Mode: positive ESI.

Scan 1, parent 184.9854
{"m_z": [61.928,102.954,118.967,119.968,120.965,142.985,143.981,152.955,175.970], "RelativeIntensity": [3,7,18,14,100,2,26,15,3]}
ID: Reads as inorganic or metal-containing ion. Estimated probability 0.80. Elutes at 9.0 min.

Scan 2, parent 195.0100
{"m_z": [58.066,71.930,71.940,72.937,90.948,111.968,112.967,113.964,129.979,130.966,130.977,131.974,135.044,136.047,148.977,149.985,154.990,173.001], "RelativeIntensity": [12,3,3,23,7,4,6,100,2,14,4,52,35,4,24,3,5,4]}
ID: Reads as inorganic or metal-containing ion. Estimated probability 0.80. Elutes at 8.7 min.

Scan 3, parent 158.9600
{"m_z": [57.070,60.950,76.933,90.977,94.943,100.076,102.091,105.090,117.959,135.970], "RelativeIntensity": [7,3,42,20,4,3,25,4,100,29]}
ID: Reads as inorganic or metal-containing ion. Estimated probability 0.80. Elutes at 9.0 min.

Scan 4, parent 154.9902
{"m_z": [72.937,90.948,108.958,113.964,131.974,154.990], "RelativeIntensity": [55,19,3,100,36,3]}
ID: Reads as inorganic or metal-containing ion. Estimated probability 0.80. Elutes at 8.9 min.

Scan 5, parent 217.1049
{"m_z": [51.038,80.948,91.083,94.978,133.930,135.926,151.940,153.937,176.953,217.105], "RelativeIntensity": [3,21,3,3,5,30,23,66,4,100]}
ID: Reads as inorganic or metal-containing ion. Estimated probability 0.80. Elutes at 8.7 min.

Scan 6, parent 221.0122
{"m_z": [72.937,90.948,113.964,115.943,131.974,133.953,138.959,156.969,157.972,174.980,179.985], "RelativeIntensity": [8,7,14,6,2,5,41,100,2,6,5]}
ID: Reads as inorganic or metal-containing ion. Estimated probability 0.80. Elutes at 8.8 min.

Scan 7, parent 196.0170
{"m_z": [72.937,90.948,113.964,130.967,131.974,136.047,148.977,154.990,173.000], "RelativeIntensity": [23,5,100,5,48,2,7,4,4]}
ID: Reads as inorganic or metal-containing ion. Estimated probability 0.80. Elutes at 8.8 min.

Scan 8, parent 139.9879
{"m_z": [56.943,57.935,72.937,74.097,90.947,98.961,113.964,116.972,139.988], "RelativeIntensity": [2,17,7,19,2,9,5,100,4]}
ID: Reads as inorganic or metal-containing ion. Estimated probability 0.80. Elutes at 8.9 min.

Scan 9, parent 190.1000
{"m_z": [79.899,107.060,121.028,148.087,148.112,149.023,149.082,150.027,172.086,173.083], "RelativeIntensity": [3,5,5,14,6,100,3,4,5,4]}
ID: No confident formula. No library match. Elutes at 9.0 min.

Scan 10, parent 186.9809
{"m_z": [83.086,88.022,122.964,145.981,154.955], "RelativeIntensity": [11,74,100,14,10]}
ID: Mass differences fit CH2O2 + H2O to 122.964. No confident formula. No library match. Elutes at 8.9 min.

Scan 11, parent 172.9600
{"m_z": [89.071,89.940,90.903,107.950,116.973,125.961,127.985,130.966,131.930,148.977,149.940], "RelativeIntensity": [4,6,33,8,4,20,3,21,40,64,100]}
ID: Reads as inorganic or metal-containing ion. Estimated probability 0.80. Elutes at 8.6 min.

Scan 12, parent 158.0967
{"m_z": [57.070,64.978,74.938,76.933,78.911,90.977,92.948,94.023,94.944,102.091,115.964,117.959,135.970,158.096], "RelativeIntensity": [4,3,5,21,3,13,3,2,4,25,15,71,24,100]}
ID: Reads as inorganic or metal-containing ion. Estimated probability 0.80. Elutes at 9.0 min.

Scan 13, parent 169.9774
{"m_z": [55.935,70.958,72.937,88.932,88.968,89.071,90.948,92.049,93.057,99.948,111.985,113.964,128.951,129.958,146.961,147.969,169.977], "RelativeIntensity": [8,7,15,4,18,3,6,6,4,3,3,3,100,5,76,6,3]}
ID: Reads as inorganic or metal-containing ion. Estimated probability 0.80. Elutes at 9.0 min.

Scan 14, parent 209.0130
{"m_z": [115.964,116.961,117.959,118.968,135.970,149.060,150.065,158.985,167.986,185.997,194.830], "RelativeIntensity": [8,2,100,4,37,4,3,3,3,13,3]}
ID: Reads as inorganic or metal-containing ion. Estimated probability 0.80. Elutes at 9.0 min.

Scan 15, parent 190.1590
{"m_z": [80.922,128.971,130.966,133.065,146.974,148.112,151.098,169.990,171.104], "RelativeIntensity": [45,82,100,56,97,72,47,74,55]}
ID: Tentative composition C13H20N+. A better scan would help confirm this. Much of the strong signal is not assigned to this ion. Elutes at 9.0 min.

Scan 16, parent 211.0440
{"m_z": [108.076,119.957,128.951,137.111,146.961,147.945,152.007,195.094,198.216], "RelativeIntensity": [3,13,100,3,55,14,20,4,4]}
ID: Reads as inorganic or metal-containing ion. Estimated probability 0.80. Elutes at 8.7 min.

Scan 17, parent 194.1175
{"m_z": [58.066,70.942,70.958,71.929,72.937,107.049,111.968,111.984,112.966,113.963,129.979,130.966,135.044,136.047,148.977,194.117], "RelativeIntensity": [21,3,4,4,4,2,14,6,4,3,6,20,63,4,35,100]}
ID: C11H16NO2+; most likely C11H16NO2 as [M]+. No structure assigned. Estimated probability 0.73. Elutes at 9.0 min.
Peak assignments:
194.117 = precursor
135.044 = C8H7O2+ (loss of C3H9N)
58.066 = C3H8N+ (loss of C8H8O2)
Ranked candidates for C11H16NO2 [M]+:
(4-carboxyphenyl)methyl-trimethylazanium, C[N+](C)(C)Cc1ccc(C(=O)O)cc1 (0.53)
other (0.47)

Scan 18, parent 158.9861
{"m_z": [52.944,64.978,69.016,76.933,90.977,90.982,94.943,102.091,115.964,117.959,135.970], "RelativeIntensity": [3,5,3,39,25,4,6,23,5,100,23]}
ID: Reads as inorganic or metal-containing ion. Estimated probability 0.80. Elutes at 8.9 min.

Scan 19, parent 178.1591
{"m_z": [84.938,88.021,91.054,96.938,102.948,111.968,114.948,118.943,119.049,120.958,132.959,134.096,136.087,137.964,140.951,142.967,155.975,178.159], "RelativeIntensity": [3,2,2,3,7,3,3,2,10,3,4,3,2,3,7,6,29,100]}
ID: Composition C12H20N+; not identified further. A better scan would help confirm this. Elutes at 9.1 min.

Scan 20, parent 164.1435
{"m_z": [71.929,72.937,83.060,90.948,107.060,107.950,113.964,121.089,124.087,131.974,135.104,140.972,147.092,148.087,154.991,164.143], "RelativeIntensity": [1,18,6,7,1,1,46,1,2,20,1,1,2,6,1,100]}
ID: Reads as inorganic or metal-containing ion. Estimated probability 0.80. Elutes at 9.0 min.

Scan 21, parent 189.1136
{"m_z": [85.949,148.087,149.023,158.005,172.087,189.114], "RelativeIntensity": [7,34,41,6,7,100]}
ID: Tentative composition C10H13N4+. Elutes at 8.8 min.

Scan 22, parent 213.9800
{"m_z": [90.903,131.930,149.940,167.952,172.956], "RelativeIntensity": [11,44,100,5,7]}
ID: Reads as inorganic or metal-containing ion. Estimated probability 0.80. Elutes at 9.0 min.

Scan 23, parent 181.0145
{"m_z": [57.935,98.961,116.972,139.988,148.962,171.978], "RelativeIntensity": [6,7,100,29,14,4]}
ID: Reads as inorganic or metal-containing ion. Estimated probability 0.80. Elutes at 9.0 min.

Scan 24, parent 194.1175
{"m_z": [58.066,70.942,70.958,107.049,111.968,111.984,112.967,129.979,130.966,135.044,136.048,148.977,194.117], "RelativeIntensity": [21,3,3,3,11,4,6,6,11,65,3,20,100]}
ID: C11H16NO2+; most likely C11H16NO2 as [M]+. No structure assigned. Estimated probability 0.74. Elutes at 8.6 min.
Peak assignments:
194.117 = precursor
135.044 = C8H7O2+ (loss of C3H9N)
107.049 = C7H7O+ (loss of C4H9NO)
58.066 = C3H8N+ (loss of C8H8O2)
Ranked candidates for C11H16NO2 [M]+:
(4-carboxyphenyl)methyl-trimethylazanium, C[N+](C)(C)Cc1ccc(C(=O)O)cc1 (0.53)
other (0.47)

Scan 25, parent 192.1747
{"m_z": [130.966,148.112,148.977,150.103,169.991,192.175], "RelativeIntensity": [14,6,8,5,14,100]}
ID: Tentative composition C13H22N+. Elutes at 8.8 min.

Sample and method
Instrument: Q Exactive
Run type: blank
Method: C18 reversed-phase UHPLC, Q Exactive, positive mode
Data set: SEED - Rat Cecum
MassIVE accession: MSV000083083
